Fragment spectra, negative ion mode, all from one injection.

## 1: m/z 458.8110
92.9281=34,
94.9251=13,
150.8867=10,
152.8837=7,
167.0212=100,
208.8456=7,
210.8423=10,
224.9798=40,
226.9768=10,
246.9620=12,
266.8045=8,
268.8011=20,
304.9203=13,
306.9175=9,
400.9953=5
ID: Reads as inorganic or metal-containing ion.

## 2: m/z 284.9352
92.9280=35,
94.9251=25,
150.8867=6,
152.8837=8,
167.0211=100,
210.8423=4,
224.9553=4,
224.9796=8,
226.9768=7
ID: Reads as inorganic or metal-containing ion.

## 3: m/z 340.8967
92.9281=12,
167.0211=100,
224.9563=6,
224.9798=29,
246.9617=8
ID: Reads as inorganic or metal-containing ion.

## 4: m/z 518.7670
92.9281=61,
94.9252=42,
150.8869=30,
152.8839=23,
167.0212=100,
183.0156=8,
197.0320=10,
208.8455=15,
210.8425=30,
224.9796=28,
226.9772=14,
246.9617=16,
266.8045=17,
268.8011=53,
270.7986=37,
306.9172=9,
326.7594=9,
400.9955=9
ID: Reads as inorganic or metal-containing ion.

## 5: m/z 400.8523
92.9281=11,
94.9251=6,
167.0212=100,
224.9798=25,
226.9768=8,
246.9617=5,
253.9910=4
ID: Reads as inorganic or metal-containing ion.

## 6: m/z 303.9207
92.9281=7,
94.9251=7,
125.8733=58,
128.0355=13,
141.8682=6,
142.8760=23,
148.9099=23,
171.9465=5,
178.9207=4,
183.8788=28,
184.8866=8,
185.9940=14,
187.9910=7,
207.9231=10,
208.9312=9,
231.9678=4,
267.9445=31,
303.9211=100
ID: Reads as inorganic or metal-containing ion.

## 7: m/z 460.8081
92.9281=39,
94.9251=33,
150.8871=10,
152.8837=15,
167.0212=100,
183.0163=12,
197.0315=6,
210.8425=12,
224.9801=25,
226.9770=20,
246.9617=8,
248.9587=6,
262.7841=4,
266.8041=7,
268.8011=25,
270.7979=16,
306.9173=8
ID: Reads as inorganic or metal-containing ion.

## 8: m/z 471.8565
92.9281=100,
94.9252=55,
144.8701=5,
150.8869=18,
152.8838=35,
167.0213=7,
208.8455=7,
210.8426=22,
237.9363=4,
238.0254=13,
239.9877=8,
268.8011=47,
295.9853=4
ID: Reads as inorganic or metal-containing ion.
